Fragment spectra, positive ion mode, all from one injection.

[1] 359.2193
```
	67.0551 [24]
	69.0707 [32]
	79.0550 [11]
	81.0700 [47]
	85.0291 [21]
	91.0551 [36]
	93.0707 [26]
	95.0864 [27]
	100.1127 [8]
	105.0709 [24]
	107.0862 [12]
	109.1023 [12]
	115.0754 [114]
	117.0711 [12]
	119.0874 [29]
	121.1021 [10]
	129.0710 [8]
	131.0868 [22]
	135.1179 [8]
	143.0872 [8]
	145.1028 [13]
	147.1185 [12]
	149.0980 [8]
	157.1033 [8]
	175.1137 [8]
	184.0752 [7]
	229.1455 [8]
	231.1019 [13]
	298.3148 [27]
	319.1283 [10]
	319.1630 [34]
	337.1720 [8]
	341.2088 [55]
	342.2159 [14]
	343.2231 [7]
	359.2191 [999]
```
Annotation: Ion C20H32NaO4+, likely [M+Na]+ of C20H32O4; structure open. Confidence 0.90. RT = 303 s.
Structure candidates for C20H32O4 [M+Na]+, most likely first: Prostaglandin A1, CCCCCC(O)C=CC1C=CC(=O)C1CCCCCCC(=O)O (0.13); other (0.87)
Assigned peaks: 359.2191: C20H32NaO4+ precursor; 342.2159: C20H31NaO3+•; 341.2088: C20H30NaO3+ (H2O lost); 135.1179: C10H15+; 129.0710: C10H9+; 121.1021: C9H13+; 115.0754: C6H11O2+; 109.1023: C8H13+; 107.0862: C8H11+; 105.0709: C8H9+; 95.0864: C7H11+; 93.0707: C7H9+; 91.0551: C7H7+; 85.0291: C4H5O2+; 81.0700: C6H9+; 79.0550: C6H7+; 69.0707: C5H9+; 67.0551: C5H7+

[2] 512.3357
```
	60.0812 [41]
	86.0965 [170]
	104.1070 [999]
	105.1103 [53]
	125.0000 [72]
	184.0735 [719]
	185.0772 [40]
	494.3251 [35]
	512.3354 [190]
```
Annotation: Tentatively the lipid LPC 16:0;O (C24H50NO8P, [M+H]+). Confidence 0.99. RT = 299 s.
Assigned peaks: 512.3354: C24H51NO8P+ precursor; 184.0735: C5H15NO4P+; 125.0000: C2H6O4P+; 104.1070: C5H14NO+; 86.0965: C5H12N+; 60.0812: C3H10N+

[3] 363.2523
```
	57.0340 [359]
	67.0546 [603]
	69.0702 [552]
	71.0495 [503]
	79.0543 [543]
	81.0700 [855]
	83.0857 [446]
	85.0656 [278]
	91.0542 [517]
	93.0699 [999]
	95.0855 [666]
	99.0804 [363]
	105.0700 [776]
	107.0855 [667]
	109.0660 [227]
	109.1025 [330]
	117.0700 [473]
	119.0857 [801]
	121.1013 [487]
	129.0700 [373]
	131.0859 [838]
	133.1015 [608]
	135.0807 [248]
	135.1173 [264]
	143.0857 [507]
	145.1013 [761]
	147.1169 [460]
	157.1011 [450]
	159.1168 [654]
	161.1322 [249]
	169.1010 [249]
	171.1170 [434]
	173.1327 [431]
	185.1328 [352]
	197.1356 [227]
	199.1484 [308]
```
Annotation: Ion C22H35O4+, likely [M+H]+ of C22H34O4; structure open. Confidence 0.71. RT = 300 s.
Assigned peaks: 199.1484: C15H19+; 185.1328: C14H17+; 173.1327: C13H17+; 171.1170: C13H15+; 169.1010: C13H13+; 161.1322: C12H17+; 159.1168: C12H15+; 157.1011: C12H13+; 147.1169: C11H15+; 145.1013: C11H13+; 143.0857: C11H11+; 135.1173: C10H15+; 135.0807: C9H11O+; 133.1015: C10H13+; 131.0859: C10H11+; 129.0700: C10H9+; 121.1013: C9H13+; 119.0857: C9H11+; 117.0700: C9H9+; 107.0855: C8H11+; 105.0700: C8H9+; 99.0804: C6H11O+; 95.0855: C7H11+; 93.0699: C7H9+; 91.0542: C7H7+; 85.0656: C5H9O+; 83.0857: C6H11+; 81.0700: C6H9+; 79.0543: C6H7+; 71.0495: C4H7O+; 69.0702: C5H9+; 67.0546: C5H7+; 57.0340: C3H5O+

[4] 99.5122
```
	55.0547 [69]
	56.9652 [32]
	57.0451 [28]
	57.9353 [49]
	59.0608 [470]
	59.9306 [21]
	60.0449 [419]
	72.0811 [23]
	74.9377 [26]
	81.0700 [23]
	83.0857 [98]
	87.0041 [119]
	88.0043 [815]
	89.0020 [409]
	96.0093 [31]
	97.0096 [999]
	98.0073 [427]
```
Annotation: Unknown. RT = 306 s

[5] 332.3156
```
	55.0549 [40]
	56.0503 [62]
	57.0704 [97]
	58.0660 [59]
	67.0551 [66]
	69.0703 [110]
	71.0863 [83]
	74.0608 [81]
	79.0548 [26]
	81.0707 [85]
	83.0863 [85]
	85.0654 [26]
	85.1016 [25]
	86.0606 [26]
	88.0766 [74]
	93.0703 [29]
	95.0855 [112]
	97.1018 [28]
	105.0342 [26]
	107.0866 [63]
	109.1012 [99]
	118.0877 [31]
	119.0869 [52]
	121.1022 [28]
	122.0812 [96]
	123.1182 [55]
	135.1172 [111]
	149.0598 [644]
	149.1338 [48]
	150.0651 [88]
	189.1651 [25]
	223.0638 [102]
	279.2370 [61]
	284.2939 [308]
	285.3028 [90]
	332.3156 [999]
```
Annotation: Tentative composition C19H42NO3+. This scan alone may not settle the call. Confidence 0.81. RT = 304 s.
Structure candidates for C19H42NO3 [M]+, most likely first: CCCCCCCCCCCCCCC[N+](O)(CCO)CCO (in silico) (0.10); other (0.90)
Assigned peaks: 332.3156: C19H42NO3+ precursor; 284.2939: C18H38NO+ (CH4O2 lost); 135.1172: C10H15+; 122.0812: C4H12NO3+; 121.1022: C9H13+; 109.1012: C8H13+; 107.0866: C8H11+; 97.1018: C7H13+; 95.0855: C7H11+; 93.0703: C7H9+; 88.0766: C4H10NO+; 86.0606: C4H8NO+; 83.0863: C6H11+; 81.0707: C6H9+; 79.0548: C6H7+; 74.0608: C3H8NO+; 71.0863: C5H11+; 69.0703: C5H9+; 67.0551: C5H7+; 58.0660: C3H8N+; 57.0704: C4H9+; 56.0503: C3H6N+; 55.0549: C4H7+

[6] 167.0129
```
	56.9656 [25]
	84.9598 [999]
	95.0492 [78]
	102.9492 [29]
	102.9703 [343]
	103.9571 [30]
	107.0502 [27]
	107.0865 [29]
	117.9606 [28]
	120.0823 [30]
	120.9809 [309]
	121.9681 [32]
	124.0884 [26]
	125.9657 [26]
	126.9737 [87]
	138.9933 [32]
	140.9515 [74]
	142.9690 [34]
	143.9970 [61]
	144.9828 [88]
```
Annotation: Likely inorganic or metal-containing ion. Confidence 0.80. RT = 299 s

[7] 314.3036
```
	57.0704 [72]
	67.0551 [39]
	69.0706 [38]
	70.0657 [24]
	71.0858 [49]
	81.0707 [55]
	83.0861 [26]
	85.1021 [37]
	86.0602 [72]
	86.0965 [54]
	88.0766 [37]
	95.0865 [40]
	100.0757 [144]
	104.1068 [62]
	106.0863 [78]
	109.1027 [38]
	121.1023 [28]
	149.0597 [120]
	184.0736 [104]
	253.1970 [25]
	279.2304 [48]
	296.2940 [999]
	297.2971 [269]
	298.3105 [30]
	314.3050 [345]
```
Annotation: Ion C19H40NO2+, likely [M+H]+ of C19H39NO2; structure open. Confidence 0.83. RT = 305 s.
Assigned peaks: 314.3050: C19H40NO2+ precursor; 296.2940: C19H38NO+ (H2O lost); 106.0863: C4H12NO2+; 104.1068: C5H14NO+; 100.0757: C5H10NO+; 86.0965: C5H12N+; 86.0602: C4H8NO+; 81.0707: C6H9+; 71.0858: C5H11+; 57.0704: C4H9+

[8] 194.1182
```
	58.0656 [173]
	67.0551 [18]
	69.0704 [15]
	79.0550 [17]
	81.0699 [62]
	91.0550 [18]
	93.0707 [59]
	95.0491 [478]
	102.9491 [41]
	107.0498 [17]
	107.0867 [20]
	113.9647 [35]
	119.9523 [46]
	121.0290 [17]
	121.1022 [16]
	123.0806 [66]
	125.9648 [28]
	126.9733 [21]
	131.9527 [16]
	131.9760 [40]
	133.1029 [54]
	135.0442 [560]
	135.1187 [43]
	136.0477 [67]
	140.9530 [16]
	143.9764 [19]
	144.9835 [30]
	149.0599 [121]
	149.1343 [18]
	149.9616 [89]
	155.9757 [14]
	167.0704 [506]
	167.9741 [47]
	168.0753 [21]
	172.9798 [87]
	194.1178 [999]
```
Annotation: Ion C11H16NO2+, likely [M+H]+ of C11H15NO2; structure open. Confidence 0.71. RT = 301 s.
Assigned peaks: 194.1178: C11H16NO2+ precursor; 149.0599: C9H9O2+ (C2H7N lost); 135.0442: C8H7O2+ (C3H9N lost); 123.0806: C8H11O+ (C3H5NO lost); 95.0491: C6H7O+ (C5H9NO lost); 93.0707: C7H9+; 81.0699: C6H9+; 58.0656: C3H8N+

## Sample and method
Sample origin: Mus musculus
MS platform: Q-Exactive
Preparation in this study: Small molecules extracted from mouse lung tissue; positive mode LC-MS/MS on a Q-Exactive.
Sample: time: 4 weeks; genotype: LDLR knockout; setting: On counter; method: positive mode LC-MS/MS, Q-Exactive; latitude and longitude as deposited: 32.84 N, 117.26 W; treatment: air control; medium: high-fat diet; material: lung tissue
Data set: Mouse Lung Tissue Extract
